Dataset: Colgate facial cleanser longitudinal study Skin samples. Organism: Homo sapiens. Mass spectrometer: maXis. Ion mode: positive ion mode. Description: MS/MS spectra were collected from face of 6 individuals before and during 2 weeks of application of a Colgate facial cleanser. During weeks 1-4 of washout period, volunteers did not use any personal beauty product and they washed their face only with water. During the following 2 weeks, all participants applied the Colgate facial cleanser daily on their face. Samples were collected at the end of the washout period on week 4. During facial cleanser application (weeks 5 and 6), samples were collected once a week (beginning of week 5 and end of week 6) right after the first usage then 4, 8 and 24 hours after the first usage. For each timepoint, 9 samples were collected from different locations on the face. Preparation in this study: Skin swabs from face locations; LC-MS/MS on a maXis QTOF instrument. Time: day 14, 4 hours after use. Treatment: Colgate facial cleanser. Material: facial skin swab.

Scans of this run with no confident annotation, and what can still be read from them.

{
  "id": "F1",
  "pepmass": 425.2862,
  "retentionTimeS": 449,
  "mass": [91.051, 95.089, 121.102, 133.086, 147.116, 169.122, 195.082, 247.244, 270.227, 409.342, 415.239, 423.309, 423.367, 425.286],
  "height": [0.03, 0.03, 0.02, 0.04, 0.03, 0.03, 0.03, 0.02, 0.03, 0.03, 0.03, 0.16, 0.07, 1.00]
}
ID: Fragments with one fitting formula: 121.102 C9H13+.

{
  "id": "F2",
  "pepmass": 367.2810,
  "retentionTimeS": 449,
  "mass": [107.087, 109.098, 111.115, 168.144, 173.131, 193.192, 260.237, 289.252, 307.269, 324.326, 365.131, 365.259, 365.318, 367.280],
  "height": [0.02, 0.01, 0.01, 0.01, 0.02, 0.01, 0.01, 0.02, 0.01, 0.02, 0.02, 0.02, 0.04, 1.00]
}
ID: Ion formula C20H40NaO4+; adduct and structure open. This ion alone may not settle the call.

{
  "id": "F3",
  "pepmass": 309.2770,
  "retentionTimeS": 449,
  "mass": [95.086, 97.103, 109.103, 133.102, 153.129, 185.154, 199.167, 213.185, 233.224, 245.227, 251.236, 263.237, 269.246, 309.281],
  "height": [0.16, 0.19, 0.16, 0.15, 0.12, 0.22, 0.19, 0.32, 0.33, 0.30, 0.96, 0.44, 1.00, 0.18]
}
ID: Likely formula C20H36O2 ([M+H]+, ion C20H37O2+). Estimated probability 0.74.
Peak formulas, by exact mass: 95.086: C7H11+; 133.102: C10H13+; 185.154: C11H21O2+; 199.167: C12H23O2+; 213.185: C13H25O2+ loss of C7H12; 233.224: C17H29+ loss of C3H8O2; 245.227: C18H29+ loss of C2H8O2; 251.236: C17H31O+ loss of C3H6O; 263.237: C18H31O+ loss of C2H6O; 269.246: C17H33O2+ loss of C3H4; 309.281: precursor

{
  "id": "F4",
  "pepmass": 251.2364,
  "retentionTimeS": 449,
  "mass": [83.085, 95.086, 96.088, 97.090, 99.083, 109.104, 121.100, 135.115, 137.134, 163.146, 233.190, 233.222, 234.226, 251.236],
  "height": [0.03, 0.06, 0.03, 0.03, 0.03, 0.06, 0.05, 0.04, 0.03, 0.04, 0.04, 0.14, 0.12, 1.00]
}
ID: Ion formula C17H31O+; adduct and structure open.

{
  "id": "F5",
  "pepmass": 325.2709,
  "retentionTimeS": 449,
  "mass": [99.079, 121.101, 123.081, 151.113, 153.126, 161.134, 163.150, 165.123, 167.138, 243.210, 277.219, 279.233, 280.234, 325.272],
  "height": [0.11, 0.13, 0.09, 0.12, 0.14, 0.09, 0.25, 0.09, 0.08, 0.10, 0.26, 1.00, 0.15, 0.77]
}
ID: Ion formula C20H37O3+; adduct and structure open. A better scan would help confirm this.

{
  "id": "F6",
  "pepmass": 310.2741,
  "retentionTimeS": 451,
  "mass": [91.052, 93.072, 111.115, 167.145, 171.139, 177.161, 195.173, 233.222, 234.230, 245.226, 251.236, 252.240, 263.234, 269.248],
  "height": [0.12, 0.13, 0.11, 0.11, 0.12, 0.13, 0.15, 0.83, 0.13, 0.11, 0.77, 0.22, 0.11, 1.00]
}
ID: Best ion formula, uncertain: C19H36NO2+. Estimated probability 0.58.
Peak formulas, by exact mass: 111.115: C8H15+; 171.139: C10H19O2+; 195.173: C13H23O+; 245.226: C18H29+ loss of CH7NO2; 251.236: C17H31O+ loss of C2H5NO; 269.248: C17H33O2+ loss of C2H3N

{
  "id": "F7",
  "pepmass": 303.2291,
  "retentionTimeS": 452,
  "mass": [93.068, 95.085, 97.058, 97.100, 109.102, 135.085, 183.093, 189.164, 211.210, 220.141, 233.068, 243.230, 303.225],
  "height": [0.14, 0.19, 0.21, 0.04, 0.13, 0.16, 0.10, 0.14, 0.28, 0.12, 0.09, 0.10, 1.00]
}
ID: Fragments with one fitting formula: 109.102 C8H13+, 97.100 C7H13+, 95.085 C7H11+.

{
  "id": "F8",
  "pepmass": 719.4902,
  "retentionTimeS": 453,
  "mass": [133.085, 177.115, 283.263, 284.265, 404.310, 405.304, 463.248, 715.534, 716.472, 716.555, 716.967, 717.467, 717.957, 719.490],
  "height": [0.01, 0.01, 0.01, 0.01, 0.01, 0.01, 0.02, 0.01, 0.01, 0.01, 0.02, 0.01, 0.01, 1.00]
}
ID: Ion formula C36H72NaO12+; adduct and structure open. This ion alone may not settle the call.

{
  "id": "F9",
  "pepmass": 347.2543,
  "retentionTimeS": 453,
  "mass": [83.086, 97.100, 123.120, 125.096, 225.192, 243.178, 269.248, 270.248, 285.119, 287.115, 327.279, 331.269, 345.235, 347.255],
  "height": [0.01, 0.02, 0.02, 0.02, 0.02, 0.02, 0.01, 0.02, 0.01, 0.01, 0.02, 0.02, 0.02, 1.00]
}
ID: Best ion formula, uncertain: C20H36NaO3+. This ion alone may not settle the call.

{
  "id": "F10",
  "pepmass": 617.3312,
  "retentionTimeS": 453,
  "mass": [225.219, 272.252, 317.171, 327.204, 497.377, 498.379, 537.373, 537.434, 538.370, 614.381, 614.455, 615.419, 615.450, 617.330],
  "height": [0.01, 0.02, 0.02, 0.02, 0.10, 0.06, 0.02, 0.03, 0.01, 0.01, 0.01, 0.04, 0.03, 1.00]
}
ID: Losses from the precursor: SO3 to 537.373.

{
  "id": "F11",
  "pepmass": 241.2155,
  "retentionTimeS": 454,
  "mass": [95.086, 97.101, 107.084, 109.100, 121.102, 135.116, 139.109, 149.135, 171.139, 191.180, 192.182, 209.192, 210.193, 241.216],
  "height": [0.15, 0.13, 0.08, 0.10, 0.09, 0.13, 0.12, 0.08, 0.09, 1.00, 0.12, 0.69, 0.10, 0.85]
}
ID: Likely formula C15H28O2 ([M+H]+, ion C15H29O2+). A better scan would help confirm this. Estimated probability 0.90.
Peak formulas, by exact mass: 95.086: C7H11+; 97.101: C7H13+; 109.100: C8H13+; 171.139: C10H19O2+ loss of C5H10; 191.180: C14H23+ loss of CH6O2; 241.216: precursor

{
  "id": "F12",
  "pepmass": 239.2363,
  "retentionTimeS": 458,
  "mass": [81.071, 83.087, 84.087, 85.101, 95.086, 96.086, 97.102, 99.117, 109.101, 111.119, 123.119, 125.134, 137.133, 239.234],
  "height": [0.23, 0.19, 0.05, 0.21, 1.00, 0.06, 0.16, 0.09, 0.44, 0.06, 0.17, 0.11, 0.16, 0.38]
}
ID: Likely formula C16H32O2 ([M+H-H2O]+, ion C16H31O+). Likely class: Fatty Acyls. A better scan would help confirm this. Estimated probability 0.85.
Structure candidates for C16H32O2 [M+H-H2O]+, most likely first: 42% Palmitic acid, CCCCCCCCCCCCCCCC(=O)O; 3% 2,3-dimethyltetradecanoic acid, CCCCCCCCCCCC(C)C(C)C(=O)O; 55% other
Peak formulas, by exact mass: 85.101: C6H13+; 95.086: C7H11+; 97.102: C7H13+; 99.117: C7H15+; 109.101: C8H13+; 137.133: C10H17+; 239.234: precursor

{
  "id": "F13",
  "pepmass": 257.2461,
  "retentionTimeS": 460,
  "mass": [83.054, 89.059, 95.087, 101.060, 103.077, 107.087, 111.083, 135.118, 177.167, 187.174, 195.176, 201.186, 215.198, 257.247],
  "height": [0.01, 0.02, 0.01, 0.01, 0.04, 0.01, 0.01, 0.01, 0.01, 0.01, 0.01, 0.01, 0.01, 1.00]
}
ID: Likely formula C16H32O2 ([M+H]+, ion C16H33O2+).

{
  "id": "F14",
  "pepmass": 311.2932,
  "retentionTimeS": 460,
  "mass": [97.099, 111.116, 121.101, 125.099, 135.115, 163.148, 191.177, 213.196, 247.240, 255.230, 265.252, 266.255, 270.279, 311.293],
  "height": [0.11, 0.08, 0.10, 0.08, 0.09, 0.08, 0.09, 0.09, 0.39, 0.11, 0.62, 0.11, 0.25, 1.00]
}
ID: Likely formula C20H38O2 ([M+H]+, ion C20H39O2+). Likely class: Fatty Acyls. Estimated probability 0.81.
Peak formulas, by exact mass: 111.116: C8H15+; 121.101: C9H13+; 135.115: C10H15+; 163.148: C12H19+; 247.240: C18H31+ loss of C2H8O2; 255.230: C16H31O2+ loss of C4H8; 265.252: C18H33O+ loss of C2H6O; 311.293: precursor

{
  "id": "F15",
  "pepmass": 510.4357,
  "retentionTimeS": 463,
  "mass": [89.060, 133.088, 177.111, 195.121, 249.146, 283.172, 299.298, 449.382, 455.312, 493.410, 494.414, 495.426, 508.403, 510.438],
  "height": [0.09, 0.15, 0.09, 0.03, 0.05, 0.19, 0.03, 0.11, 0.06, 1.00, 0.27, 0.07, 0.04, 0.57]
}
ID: Tentatively CCCCCCCCCCCCCCCOCCOCCOCCOCCOCCOCCO or a related isomer (C27H56O7, [M+NH4]+). Likely class: Organooxygen compounds. Estimated probability 0.60.
Structure candidates for C27H56O7 [M+NH4]+, most likely first: 60% CCCCCCCCCCCCCCCOCCOCCOCCOCCOCCOCCO; 40% other
Peak formulas, by exact mass: 449.382: C25H53O6+ loss of C2H7NO; 493.410: C27H57O7+ loss of NH3; 510.438: precursor

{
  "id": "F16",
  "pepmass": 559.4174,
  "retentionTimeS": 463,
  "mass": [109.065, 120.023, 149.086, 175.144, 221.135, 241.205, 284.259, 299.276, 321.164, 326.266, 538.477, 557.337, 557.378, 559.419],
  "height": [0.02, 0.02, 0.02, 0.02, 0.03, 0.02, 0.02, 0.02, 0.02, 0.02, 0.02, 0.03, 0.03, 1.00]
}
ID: Ion formula C29H60NaO8+; adduct and structure open. This ion alone may not settle the call.

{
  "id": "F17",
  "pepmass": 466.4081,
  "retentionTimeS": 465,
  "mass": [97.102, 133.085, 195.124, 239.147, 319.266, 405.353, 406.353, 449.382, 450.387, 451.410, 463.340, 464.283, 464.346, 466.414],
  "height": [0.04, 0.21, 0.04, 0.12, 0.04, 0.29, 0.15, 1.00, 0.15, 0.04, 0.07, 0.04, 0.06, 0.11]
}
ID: Best ion formula, uncertain: C25H56NO6+. This ion alone may not settle the call. Estimated probability 0.80.
Peak formulas, by exact mass: 239.147: C10H23O6+; 406.353: C22H48NO5+ loss of C3H8O; 449.382: C25H53O6+ loss of NH3; 466.414: precursor

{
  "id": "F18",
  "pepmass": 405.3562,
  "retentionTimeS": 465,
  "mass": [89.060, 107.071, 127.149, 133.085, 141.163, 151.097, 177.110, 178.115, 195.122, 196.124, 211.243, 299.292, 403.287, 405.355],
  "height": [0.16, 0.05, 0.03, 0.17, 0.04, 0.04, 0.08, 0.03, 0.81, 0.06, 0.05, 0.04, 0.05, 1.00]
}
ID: Tentatively 2-[2-[2-(2-pentadecoxyethoxy)ethoxy]ethoxy]ethanol, CCCCCCCCCCCCCCCOCCOCCOCCOCCO or a related isomer (C23H48O5, [M+H]+). Likely class: Organooxygen compounds. Estimated probability 0.65.
Structure candidates for C23H48O5 [M+H]+, most likely first: 65% 2-[2-[2-(2-pentadecoxyethoxy)ethoxy]ethoxy]ethanol, CCCCCCCCCCCCCCCOCCOCCOCCOCCO; 35% other
Peak formulas, by exact mass: 107.071: C4H11O3+; 141.163: C10H21+; 151.097: C6H15O4+; 195.122: C8H19O5+; 211.243: C15H31+; 299.292: C19H39O2+; 405.355: precursor

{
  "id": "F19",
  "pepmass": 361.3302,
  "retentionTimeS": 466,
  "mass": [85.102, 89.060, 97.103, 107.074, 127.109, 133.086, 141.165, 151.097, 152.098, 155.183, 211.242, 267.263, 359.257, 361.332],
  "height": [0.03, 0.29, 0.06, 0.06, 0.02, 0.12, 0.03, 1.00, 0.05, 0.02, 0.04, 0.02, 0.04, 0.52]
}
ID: Tentatively 2-[2-(2-pentadecoxyethoxy)ethoxy]ethanol, CCCCCCCCCCCCCCCOCCOCCOCCO or a related isomer (C21H44O4, [M+H]+). Likely class: Organooxygen compounds. Estimated probability 0.67.
Structure candidates for C21H44O4 [M+H]+, most likely first: 67% 2-[2-(2-pentadecoxyethoxy)ethoxy]ethanol, CCCCCCCCCCCCCCCOCCOCCOCCO; 33% other
Peak formulas, by exact mass: 151.097: C6H15O4+; 361.332: precursor

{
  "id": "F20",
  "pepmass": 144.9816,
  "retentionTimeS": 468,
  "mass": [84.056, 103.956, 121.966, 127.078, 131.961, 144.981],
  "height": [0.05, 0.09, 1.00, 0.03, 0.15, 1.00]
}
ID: Likely inorganic or metal-containing ion. Estimated probability 0.80.

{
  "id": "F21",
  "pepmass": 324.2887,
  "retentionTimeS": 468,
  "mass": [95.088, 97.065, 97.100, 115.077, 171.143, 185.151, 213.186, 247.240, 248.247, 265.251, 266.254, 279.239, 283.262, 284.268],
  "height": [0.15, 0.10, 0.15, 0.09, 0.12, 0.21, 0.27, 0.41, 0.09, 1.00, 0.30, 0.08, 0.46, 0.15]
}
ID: Best ion formula, uncertain: C20H38NO2+. Estimated probability 0.64.
Peak formulas, by exact mass: 97.065: C6H9O+; 97.100: C7H13+; 247.240: C18H31+ loss of C2H7NO2; 265.251: C18H33O+ loss of C2H5NO; 283.262: C18H35O2+ loss of C2H3N

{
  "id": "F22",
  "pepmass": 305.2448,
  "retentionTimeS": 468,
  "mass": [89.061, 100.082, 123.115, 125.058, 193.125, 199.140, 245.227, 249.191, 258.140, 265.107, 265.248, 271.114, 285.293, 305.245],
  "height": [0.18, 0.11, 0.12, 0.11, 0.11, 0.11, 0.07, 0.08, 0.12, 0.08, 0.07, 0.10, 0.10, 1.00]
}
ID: Best ion formula, uncertain: C20H33O2+. A better scan would help confirm this.

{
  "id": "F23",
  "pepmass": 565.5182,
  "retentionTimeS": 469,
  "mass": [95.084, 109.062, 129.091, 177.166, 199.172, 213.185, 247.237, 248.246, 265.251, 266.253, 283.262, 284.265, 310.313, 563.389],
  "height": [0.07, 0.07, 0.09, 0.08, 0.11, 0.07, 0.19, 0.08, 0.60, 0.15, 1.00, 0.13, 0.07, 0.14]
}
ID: Ion formula C36H69O4+; adduct and structure open. A better scan would help confirm this. Estimated probability 0.97.
Peak formulas, by exact mass: 95.084: C7H11+; 129.091: C7H13O2+; 213.185: C13H25O2+; 265.251: C18H33O+; 283.262: C18H35O2+

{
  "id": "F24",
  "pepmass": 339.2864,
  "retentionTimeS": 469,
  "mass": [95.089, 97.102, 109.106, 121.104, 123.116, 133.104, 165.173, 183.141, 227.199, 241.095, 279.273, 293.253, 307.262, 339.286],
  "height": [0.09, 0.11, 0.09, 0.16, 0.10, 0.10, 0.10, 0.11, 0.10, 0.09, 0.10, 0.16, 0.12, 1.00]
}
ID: Best ion formula, uncertain: C21H39O3+. A better scan would help confirm this.

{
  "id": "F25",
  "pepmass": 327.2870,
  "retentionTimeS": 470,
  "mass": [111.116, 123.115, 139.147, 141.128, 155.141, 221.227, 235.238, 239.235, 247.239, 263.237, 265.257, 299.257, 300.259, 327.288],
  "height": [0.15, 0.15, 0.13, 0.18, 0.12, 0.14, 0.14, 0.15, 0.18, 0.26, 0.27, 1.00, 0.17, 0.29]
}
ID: Likely formula C20H38O3 ([M+H]+, ion C20H39O3+). A better scan would help confirm this. Estimated probability 0.78.
Peak formulas, by exact mass: 111.116: C8H15+; 123.115: C9H15+; 139.147: C10H19+; 141.128: C9H17O+; 221.227: C16H29+; 239.235: C16H31O+ loss of C4H8O2; 247.239: C18H31+ loss of C2H8O3; 263.237: C18H31O+ loss of C2H8O2; 299.257: C18H35O3+ loss of C2H4; 327.288: precursor

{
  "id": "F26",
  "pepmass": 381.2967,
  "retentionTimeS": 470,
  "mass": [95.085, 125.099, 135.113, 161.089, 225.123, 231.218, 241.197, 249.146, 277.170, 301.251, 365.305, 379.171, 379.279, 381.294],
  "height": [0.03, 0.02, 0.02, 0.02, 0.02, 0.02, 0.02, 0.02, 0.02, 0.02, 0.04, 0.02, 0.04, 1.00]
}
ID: Ion formula C21H42NaO4+; adduct and structure open. This ion alone may not settle the call.

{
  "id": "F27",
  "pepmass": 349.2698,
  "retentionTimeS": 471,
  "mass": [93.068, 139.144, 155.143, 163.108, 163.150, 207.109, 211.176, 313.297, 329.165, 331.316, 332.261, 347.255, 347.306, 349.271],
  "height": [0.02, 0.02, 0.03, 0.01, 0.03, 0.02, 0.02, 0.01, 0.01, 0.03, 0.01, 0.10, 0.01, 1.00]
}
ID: Best ion formula, uncertain: C22H37O3+. A better scan would help confirm this.

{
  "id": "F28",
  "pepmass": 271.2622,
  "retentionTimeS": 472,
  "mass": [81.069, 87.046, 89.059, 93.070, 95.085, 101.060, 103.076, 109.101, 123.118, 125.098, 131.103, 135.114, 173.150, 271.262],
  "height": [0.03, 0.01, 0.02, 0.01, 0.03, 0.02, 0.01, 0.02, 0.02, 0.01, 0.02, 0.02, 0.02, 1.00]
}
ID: Ion formula C17H35O2+; adduct and structure open.

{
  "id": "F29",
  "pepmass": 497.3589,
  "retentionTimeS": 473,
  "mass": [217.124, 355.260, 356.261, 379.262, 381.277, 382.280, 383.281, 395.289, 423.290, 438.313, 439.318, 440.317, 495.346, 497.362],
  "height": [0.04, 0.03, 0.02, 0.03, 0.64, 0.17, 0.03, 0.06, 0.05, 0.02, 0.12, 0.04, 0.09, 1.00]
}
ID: Best ion formula, uncertain: C30H50NaO4+. Estimated probability 0.58.
Peak formulas, by exact mass: 379.262: C24H36NaO2+; 381.277: C24H38NaO2+; 395.289: C25H40NaO2+; 497.362: precursor
